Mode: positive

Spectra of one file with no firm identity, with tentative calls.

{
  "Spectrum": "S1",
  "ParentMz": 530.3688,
  "data": [[57.0702, 86, "C4H9+"], [68.9842, 221], [71.0856, 218, "C5H11+"], [73.0284, 1000, "C3H5O2+"], [85.1012, 86, "C6H13+"], [89.0596, 313], [121.0647, 256, "C8H9O+"], [133.0861, 126], [165.0907, 74, "C10H13O2+"], [247.2045, 85, "C17H27O+"]]
}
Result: Ion C28H52NO8+, likely [M+NH4]+ of C28H48O8; structure open.

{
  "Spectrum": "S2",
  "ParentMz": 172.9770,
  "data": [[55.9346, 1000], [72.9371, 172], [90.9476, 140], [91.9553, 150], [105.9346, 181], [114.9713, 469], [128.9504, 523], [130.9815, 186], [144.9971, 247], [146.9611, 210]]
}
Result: Likely inorganic or metal-containing ion.

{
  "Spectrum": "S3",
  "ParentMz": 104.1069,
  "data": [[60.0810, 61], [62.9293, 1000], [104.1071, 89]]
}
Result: Ion formula C5H14NO+; adduct and structure open. Some main peaks are unassigned, so the spectrum may be mixed.

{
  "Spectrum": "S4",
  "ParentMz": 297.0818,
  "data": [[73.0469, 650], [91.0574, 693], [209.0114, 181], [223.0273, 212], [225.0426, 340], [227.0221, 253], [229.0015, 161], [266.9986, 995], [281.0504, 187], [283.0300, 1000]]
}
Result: Likely siloxane background ion.

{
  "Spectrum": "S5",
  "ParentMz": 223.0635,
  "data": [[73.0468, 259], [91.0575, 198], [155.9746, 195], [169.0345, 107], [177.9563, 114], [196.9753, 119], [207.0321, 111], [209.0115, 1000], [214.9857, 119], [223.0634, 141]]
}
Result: Likely metal adduct ion.

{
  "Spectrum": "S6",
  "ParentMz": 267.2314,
  "data": [[59.0315, 677], [61.0107, 487], [67.0543, 697, "C5H7+"], [69.0699, 615, "C5H9+"], [75.0262, 551], [77.0418, 1000], [81.0699, 713, "C6H9+"], [83.0856, 631, "C6H11+"], [93.0367, 640], [95.0856, 903, "C7H11+"]]
}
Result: Ion formula C17H31O2+; adduct and structure open.
Chance of each structure for C17H30O2 [M+H]+: Hydroprene, CCOC(=O)C=C(C)C=CCC(C)CCCC(C)C, p=0.25; not listed, p=0.75

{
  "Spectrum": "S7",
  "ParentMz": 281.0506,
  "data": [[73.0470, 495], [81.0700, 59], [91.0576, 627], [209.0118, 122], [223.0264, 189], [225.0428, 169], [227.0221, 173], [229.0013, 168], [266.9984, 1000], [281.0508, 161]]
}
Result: Likely siloxane background ion.

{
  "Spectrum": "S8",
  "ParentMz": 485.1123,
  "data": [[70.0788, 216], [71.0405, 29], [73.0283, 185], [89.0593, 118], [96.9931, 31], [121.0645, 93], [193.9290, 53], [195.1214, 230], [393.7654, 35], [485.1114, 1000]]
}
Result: Low-mass fragments fit 121.0645 C8H9O+, 89.0593 C4H9O2+, 73.0283 C3H5O2+. Formula: undetermined. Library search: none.

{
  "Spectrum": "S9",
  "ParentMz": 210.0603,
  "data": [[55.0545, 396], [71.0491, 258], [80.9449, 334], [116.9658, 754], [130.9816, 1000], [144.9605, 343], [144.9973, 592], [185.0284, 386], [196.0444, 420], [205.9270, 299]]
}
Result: Low-mass fragments fit 55.0545 C4H7+. Formula: undetermined. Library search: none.

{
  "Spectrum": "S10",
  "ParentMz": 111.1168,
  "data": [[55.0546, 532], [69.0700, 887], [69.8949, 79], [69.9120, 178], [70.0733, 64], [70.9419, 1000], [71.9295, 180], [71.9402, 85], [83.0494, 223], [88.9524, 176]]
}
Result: Ion formula C8H15+; adduct and structure open. Some main peaks are unassigned, so the spectrum may be mixed.

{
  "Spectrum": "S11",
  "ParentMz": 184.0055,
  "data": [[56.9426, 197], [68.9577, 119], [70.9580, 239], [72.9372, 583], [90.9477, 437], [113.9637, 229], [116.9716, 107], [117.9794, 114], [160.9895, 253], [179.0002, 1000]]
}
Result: Likely inorganic or metal-containing ion.

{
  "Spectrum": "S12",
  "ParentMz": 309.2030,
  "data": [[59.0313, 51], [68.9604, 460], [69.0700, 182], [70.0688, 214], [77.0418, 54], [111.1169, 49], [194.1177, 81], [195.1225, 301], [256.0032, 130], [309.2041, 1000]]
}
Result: Low-mass fragments fit 111.1169 C8H15+, 69.0700 C5H9+. Formula: undetermined. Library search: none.

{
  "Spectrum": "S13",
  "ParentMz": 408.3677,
  "data": [[52.0388, 116], [68.0048, 126], [71.0860, 109, "C5H11+"], [89.0597, 1000], [133.0858, 509], [177.1093, 122], [195.1046, 230], [195.1217, 796, "C8H19O5+"], [272.2182, 98], [406.1665, 105]]
}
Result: [M+NH4]+ of C22H46O5; a weak lead is 2-[2-[2-(2-tetradecoxyethoxy)ethoxy]ethoxy]ethanol, CCCCCCCCCCCCCCOCCOCCOCCOCCO or something close to it. Likely class: Organooxygen compounds.
Chance of each structure for C22H46O5 [M+NH4]+: 2-[2-[2-(2-tetradecoxyethoxy)ethoxy]ethoxy]ethanol, CCCCCCCCCCCCCCOCCOCCOCCOCCO, p=0.61; not listed, p=0.39

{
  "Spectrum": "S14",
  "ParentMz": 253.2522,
  "data": [[55.0546, 224, "C4H7+"], [57.0702, 443, "C4H9+"], [67.0543, 389, "C5H7+"], [69.0699, 271, "C5H9+"], [71.0492, 731, "C4H7O+"], [71.0856, 313, "C5H11+"], [81.0699, 423, "C6H9+"], [95.0854, 424, "C7H11+"], [98.9842, 1000], [253.2521, 675, "C17H33O+ (precursor)"]]
}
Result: Ion formula C17H33O+; adduct and structure open.

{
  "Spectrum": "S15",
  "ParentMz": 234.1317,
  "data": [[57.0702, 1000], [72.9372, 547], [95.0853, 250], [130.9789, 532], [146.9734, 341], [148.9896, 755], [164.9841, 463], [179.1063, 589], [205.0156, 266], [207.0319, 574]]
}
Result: Low-mass fragments fit 95.0853 C7H11+, 57.0702 C4H9+. Formula: undetermined. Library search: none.
